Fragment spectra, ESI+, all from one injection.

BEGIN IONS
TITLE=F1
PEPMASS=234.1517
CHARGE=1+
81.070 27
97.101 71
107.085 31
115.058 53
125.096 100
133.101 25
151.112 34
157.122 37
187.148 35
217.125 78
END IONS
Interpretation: Likely formula C11H20O2S ([M+NH4]+, ion C11H24NO2S+). Retention time: 225 s.
Peak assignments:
- 81.070 C6H9+
- 97.101 C7H13+
- 107.085 C8H11+
- 115.058 C6H11S+
- 125.096 C8H13O+
- 133.101 C10H13+
- 151.112 C10H15O+
- 157.122 C9H17O2+
- 217.125 C11H21O2S+

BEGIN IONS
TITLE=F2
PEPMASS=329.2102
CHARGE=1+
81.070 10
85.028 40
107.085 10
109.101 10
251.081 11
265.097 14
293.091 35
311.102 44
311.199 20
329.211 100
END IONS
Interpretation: The ion is C21H29O3+. Retention time: 231 s.
Chance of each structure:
- CC12CCCC=C1CCC1C2C(=O)CC2(C)C1CCC2(O)C(=O)CO as [M+H-H2O]+ (7%)
- Tetrahydrocortisone, CC12CCC(O)CC1CCC1C2C(=O)CC2(C)C1CCC2(O)C(=O)CO as [M+H-2H2O]+ (5%)
- something else (88%)
Peak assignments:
- 81.070 C6H9+
- 85.028 C4H5O2+
- 107.085 C8H11+
- 109.101 C8H13+
- 311.199 C21H27O2+
- 329.211 C21H29O3+ precursor

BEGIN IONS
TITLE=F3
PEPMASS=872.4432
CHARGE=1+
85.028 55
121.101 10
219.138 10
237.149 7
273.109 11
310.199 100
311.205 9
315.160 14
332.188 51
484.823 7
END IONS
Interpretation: Fragments with one fitting formula: 121.101 C9H13+, 85.028 C4H5O2+. No confident formula. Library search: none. Retention time: 231 s.

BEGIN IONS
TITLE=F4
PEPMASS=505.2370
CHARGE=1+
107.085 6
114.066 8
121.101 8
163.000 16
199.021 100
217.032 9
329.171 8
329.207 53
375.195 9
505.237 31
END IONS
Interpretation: Likely formula C25H38O9 ([M+Na]+, ion C25H38NaO9+). Retention time: 232 s.
Chance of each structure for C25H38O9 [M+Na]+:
- 11-beta-hydroxyandrosterone-3-glucuronide, CC12CC(O)C3C(CCC4CC(OC5OC(C(=O)O)C(O)C(O)C5O)CCC43C)C1CCC2=O (16%)
- something else (84%)
Peak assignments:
- 107.085 C8H11+
- 121.101 C9H13+
- 163.000 C6H4NaO4+
- 199.021 C6H8NaO6+
- 217.032 C6H10NaO7+
- 329.171 C18H26NaO4+
- 329.207 C19H30NaO3+
- 505.237 C25H38NaO9+ precursor

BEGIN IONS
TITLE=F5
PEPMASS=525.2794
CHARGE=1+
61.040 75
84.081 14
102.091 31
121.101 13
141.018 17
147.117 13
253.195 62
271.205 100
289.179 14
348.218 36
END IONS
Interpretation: Fragments with one fitting formula: 147.117 C11H15+, 121.101 C9H13+, 102.091 C5H12NO+, 84.081 C5H10N+. Ranked ion formulas (unconfirmed): C26H41N2O9+ (100% of fragment height). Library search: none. Retention time: 233 s.

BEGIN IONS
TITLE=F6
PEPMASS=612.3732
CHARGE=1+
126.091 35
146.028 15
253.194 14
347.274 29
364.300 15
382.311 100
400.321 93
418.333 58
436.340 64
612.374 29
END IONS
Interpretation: Likely formula C32H53NO10 ([M+H]+, ion C32H54NO10+). Likely class: Steroids and steroid derivatives. Retention time: 235 s.
Peak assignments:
- 126.091 C7H12NO+
- 253.194 C19H25+
- 382.311 C26H40NO+
- 400.321 C26H42NO2+
- 418.333 C26H44NO3+
- 436.340 C26H46NO4+
- 612.374 C32H54NO10+ precursor

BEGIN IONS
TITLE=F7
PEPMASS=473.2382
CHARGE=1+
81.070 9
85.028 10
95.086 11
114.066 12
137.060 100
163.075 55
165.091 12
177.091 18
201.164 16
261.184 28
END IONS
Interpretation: Best ion formula, uncertain: C23H37O10+. Retention time: 236 s.
Peak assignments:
- 81.070 C6H9+
- 85.028 C4H5O2+
- 95.086 C7H11+
- 137.060 C8H9O2+
- 163.075 C10H11O2+
- 165.091 C10H13O2+
- 177.091 C11H13O2+
- 201.164 C15H21+
- 261.184 C17H25O2+

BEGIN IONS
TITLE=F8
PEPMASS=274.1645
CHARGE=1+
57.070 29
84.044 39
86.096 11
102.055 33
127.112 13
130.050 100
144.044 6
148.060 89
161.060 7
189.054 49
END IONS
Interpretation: Likely Glu-C8:0, CCCCCCCC(=O)NC(CCC(=O)O)C(=O)O (C13H23NO5, [M+H]+). Likely class: Carboxylic acids and derivatives. Retention time: 238 s.
Chance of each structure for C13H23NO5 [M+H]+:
- Glu-C8:0, CCCCCCCC(=O)NC(CCC(=O)O)C(=O)O (80%)
- something else (20%)
Peak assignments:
- 57.070 C4H9+
- 84.044 C4H6NO+
- 86.096 C5H12N+
- 102.055 C4H8NO2+
- 127.112 C8H15O+
- 130.050 C5H8NO3+
- 144.044 C9H6NO+
- 148.060 C5H10NO4+
- 161.060 C10H9O2+

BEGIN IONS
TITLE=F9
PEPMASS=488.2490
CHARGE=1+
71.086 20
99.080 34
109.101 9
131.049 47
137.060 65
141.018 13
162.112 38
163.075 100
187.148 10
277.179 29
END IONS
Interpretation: Ranked ion formulas (unconfirmed): C23H38NO10+ (93% of fragment height). Top candidate: [M+NH4]+ of C23H34O10. If C23H38NO10+: fragments: 277.179 C17H25O3+, 187.148 C14H19+, 163.075 C10H11O2+, 162.112 C7H16NO3+, 141.018 C6H5O4+, 137.060 C8H9O2+, 131.049 C9H7O+, 109.101 C8H13+, 99.080 C6H11O+, 71.086 C5H11+. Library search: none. Retention time: 239 s.

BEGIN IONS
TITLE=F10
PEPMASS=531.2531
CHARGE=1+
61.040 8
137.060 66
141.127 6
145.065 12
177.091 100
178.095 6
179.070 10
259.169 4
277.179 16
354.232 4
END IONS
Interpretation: Fragments with one fitting formula: 141.127 C9H17O+. Ranked ion formulas (unconfirmed): C24H39N2O11+ (90% of fragment height). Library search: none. Retention time: 243 s.

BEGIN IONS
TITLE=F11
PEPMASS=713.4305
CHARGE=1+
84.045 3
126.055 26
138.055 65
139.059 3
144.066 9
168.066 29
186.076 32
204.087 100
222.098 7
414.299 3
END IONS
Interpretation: Fragments with one fitting formula: 168.066 C8H10NO3+, 144.066 C6H10NO3+, 138.055 C7H8NO2+, 126.055 C6H8NO2+. No confident formula. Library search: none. Retention time: 244 s.

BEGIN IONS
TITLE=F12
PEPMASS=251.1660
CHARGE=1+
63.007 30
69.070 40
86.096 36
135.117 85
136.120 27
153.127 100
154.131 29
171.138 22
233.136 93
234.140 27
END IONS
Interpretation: Fragments with one fitting formula: 153.127 C10H17O+, 135.117 C10H15+, 69.070 C5H9+. No confident formula. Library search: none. Retention time: 247 s.

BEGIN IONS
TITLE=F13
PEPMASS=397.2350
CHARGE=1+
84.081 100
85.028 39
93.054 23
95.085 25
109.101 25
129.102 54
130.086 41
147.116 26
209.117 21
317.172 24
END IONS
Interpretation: Fragments with one fitting formula: 147.116 C11H15+, 130.086 C6H12NO2+, 109.101 C8H13+, 95.085 C7H11+, 93.054 C3H9O3+, 85.028 C4H5O2+, 84.081 C5H10N+. No confident formula. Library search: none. Retention time: 250 s.

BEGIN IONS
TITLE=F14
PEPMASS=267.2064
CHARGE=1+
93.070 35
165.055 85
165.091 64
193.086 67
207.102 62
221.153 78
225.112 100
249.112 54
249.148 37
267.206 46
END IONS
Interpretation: Fragments with one fitting formula: 93.070 C7H9+. No confident formula. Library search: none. Retention time: 251 s.

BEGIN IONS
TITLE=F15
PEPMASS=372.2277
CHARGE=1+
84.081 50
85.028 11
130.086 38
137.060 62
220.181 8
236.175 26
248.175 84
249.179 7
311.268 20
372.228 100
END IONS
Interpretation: Fragments with one fitting formula: 130.086 C6H12NO2+, 85.028 C4H5O2+, 84.081 C5H10N+. Ranked ion formulas (unconfirmed): C21H30N3O3+ (76% of fragment height). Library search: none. Retention time: 252 s.

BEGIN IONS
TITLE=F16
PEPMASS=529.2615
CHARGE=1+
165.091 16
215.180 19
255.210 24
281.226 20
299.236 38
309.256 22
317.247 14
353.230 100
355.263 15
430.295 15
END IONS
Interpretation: Precursor loses C6H8O6 to 353.230. No confident formula. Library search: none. Retention time: 255 s.

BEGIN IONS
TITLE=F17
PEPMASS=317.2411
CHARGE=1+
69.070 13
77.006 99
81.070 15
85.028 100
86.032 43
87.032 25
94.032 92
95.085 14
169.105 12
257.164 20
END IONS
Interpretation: Fragments with one fitting formula: 95.085 C7H11+, 85.028 C4H5O2+, 81.070 C6H9+, 69.070 C5H9+. No confident formula. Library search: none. Retention time: 258 s.

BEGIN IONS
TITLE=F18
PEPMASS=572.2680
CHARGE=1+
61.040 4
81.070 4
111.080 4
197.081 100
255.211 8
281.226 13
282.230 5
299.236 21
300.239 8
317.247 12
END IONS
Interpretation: Best ion formula, uncertain: C27H42NO12+. This scan alone may not settle the call. Retention time: 259 s.
Peak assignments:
- 81.070 C6H9+
- 111.080 C7H11O+
- 197.081 C10H13O4+
- 255.211 C19H27+
- 281.226 C21H29+
- 299.236 C21H31O+
- 317.247 C21H33O2+

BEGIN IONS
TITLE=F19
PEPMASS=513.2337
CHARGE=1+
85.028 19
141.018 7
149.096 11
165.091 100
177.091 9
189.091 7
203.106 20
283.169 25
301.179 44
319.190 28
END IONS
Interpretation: Likely formula C25H36O11 ([M+H]+, ion C25H37O11+). Retention time: 260 s.
Peak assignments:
- 85.028 C4H5O2+
- 141.018 C6H5O4+
- 149.096 C10H13O+
- 165.091 C10H13O2+
- 177.091 C11H13O2+
- 189.091 C12H13O2+
- 203.106 C13H15O2+
- 283.169 C19H23O2+
- 301.179 C19H25O3+
- 319.190 C19H27O4+

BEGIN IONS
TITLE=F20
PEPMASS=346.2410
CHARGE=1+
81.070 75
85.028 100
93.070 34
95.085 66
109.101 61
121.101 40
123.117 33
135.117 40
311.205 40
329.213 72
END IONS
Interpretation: Likely formula C18H32O3S ([M+NH4]+, ion C18H36NO3S+). Retention time: 260 s.
Peak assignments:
- 81.070 C6H9+
- 85.028 C4H5O2+
- 93.070 C7H9+
- 95.085 C7H11+
- 109.101 C8H13+
- 121.101 C9H13+
- 123.117 C9H15+
- 135.117 C10H15+
- 311.205 C18H31O2S+
- 329.213 C18H33O3S+

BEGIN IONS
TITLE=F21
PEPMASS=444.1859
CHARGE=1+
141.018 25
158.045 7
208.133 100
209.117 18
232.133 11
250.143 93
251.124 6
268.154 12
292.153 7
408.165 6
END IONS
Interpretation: Likely formula C20H29NO10 ([M+H]+, ion C20H30NO10+). Retention time: 262 s.
Peak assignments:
- 141.018 C6H5O4+
- 158.045 C6H8NO4+
- 208.133 C12H18NO2+
- 209.117 C12H17O3+
- 232.133 C14H18NO2+
- 250.143 C14H20NO3+
- 268.154 C14H22NO4+
- 292.153 C16H22NO4+
- 408.165 C20H26NO8+

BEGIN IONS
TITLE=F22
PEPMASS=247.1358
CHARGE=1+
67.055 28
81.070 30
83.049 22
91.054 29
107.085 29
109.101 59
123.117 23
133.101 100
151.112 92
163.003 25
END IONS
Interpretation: Best ion formula, uncertain: C12H23O3S+. This ion alone may not settle the call. Retention time: 262 s.
Peak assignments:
- 67.055 C5H7+
- 81.070 C6H9+
- 83.049 C5H7O+
- 91.054 C7H7+
- 107.085 C8H11+
- 109.101 C8H13+
- 123.117 C9H15+
- 133.101 C10H13+
- 151.112 C10H15O+

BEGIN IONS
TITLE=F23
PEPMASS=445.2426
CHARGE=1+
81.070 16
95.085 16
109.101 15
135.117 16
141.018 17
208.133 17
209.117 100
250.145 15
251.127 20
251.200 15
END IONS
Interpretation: The ion is C22H37O9+. This scan alone may not settle the call. Retention time: 265 s.
Peak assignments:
- 81.070 C6H9+
- 95.085 C7H11+
- 109.101 C8H13+
- 135.117 C10H15+
- 141.018 C6H5O4+
- 209.117 C12H17O3+
- 251.127 C14H19O4+
- 251.200 C16H27O2+

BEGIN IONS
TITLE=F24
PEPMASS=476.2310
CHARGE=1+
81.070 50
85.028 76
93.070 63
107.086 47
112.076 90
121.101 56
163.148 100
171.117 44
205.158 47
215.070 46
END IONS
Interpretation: Fragments with one fitting formula: 171.117 C13H15+, 163.148 C12H19+, 121.101 C9H13+, 112.076 C6H10NO+, 107.086 C8H11+, 93.070 C7H9+, 85.028 C4H5O2+, 81.070 C6H9+. Ranked ion formulas (unconfirmed): C18H38NO13+ (95% of fragment height). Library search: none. Retention time: 266 s.

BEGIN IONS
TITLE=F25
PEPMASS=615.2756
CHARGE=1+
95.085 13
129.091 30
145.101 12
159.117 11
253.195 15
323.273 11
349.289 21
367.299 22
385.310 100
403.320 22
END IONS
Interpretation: Fragments with one fitting formula: 159.117 C12H15+, 145.101 C11H13+, 129.091 C7H13O2+, 95.085 C7H11+. Ranked ion formulas (unconfirmed): C28H43N2O13+ (96% of fragment height). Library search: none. Retention time: 266 s.

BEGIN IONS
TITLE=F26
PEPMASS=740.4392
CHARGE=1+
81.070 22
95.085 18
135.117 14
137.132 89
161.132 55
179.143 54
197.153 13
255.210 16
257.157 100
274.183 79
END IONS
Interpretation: Fragments with one fitting formula: 161.132 C12H17+, 137.132 C10H17+, 135.117 C10H15+, 95.085 C7H11+, 81.070 C6H9+. No confident formula. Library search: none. Retention time: 273 s.

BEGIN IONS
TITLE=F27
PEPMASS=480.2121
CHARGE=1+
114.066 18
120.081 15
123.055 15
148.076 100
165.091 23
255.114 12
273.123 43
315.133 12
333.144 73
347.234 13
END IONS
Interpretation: Best ion formula, uncertain: C26H30N3O6+. Retention time: 275 s.
Peak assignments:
- 114.066 C4H8N3O+
- 120.081 C8H10N+
- 123.055 C6H7N2O+
- 148.076 C9H10NO+
- 165.091 C10H13O2+
- 255.114 C15H15N2O2+
- 273.123 C15H17N2O3+
- 315.133 C17H19N2O4+
- 333.144 C17H21N2O5+
- 347.234 C23H29N3+•

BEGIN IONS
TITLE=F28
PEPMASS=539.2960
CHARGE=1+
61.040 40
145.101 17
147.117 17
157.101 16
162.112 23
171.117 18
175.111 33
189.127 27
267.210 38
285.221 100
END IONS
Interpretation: Fragments with one fitting formula: 171.117 C13H15+, 162.112 C7H16NO3+, 157.101 C12H13+, 147.117 C11H15+, 145.101 C11H13+. Ranked ion formulas (unconfirmed): C27H43N2O9+ (93% of fragment height). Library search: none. Retention time: 277 s.

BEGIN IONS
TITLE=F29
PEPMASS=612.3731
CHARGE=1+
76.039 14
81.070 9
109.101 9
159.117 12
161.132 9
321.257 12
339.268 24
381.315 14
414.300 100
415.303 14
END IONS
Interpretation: Tentatively CC(CCC(=O)NCC(=O)O)C1CCC2C3CCC4CC(OC5OC(CO)C(O)C(O)C5O)CCC4(C)C3CC(O)C12C or a related isomer (C32H53NO10, [M+H]+). Likely class: Steroids and steroid derivatives. Retention time: 277 s.
Chance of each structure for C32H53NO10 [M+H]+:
- CC(CCC(=O)NCC(=O)O)C1CCC2C3CCC4CC(OC5OC(CO)C(O)C(O)C5O)CCC4(C)C3CC(O)C12C (33%)
- something else (67%)
Peak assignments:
- 76.039 C2H6NO2+
- 81.070 C6H9+
- 109.101 C8H13+
- 159.117 C12H15+
- 161.132 C12H17+
- 321.257 C24H33+
- 339.268 C24H35O+
- 381.315 C27H41O+
- 414.300 C26H40NO3+

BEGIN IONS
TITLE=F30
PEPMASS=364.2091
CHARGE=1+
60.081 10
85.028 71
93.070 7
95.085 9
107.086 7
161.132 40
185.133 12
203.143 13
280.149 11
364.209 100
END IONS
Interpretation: Fragments with one fitting formula: 161.132 C12H17+, 107.086 C8H11+, 95.085 C7H11+, 93.070 C7H9+, 85.028 C4H5O2+, 60.081 C3H10N+. No confident formula. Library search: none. Retention time: 280 s.

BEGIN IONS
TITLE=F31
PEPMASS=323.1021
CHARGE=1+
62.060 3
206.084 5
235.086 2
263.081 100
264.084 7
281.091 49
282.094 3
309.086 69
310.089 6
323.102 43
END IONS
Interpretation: Tentatively COC(=O)c1cc2c([nH]c3ccccc32)c(-c2ccc(CO)o2)n1 (C18H14N2O4, [M+H]+). Retention time: 281 s.
Chance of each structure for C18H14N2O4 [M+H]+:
- COC(=O)c1cc2c([nH]c3ccccc32)c(-c2ccc(CO)o2)n1 (63%)
- something else (37%)
Peak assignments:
- 263.081 C16H11N2O2+
- 281.091 C16H13N2O3+
- 309.086 C17H13N2O4+
- 323.102 C18H15N2O4+ precursor

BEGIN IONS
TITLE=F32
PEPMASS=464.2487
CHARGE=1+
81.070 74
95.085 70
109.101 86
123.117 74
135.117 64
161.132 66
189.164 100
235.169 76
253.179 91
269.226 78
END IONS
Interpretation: Best ion formula, uncertain: C21H38NO10+. Retention time: 286 s.
Peak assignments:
- 81.070 C6H9+
- 95.085 C7H11+
- 109.101 C8H13+
- 123.117 C9H15+
- 135.117 C10H15+
- 161.132 C12H17+
- 189.164 C14H21+
- 235.169 C15H23O2+
- 253.179 C15H25O3+
- 269.226 C20H29+

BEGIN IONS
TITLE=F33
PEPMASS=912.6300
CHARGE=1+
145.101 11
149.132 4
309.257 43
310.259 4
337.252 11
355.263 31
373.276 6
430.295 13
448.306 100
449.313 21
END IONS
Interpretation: Likely formula C26H41NO5 ([2M+NH4]+, ion C52H86N3O10+). Likely class: Steroids and steroid derivatives. This ion alone may not settle the call. Retention time: 290 s.
Peak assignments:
- 145.101 C11H13+
- 309.257 C23H33+
- 337.252 C24H33O+
- 355.263 C24H35O2+
- 430.295 C26H40NO4+
- 448.306 C26H42NO5+
- 449.313 C26H43NO5+•

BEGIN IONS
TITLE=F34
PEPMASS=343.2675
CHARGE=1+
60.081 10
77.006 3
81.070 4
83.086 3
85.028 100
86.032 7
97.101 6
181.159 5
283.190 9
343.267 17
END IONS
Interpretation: Fragments with one fitting formula: 97.101 C7H13+, 85.028 C4H5O2+, 60.081 C3H10N+. No confident formula. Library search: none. Retention time: 291 s.

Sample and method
Organism: Homo sapiens
MS platform: Q Exactive
Study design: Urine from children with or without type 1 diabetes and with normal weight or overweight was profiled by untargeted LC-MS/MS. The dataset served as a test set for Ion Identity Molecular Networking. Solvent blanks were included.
Clinical group: no diabetes, overweight
Method: C18 RP-UHPLC, positive mode, Q Exactive
Material: urine
Dataset: IIN - Seed Urine Data
Keywords: Urine, Diabetes, Human
MassIVE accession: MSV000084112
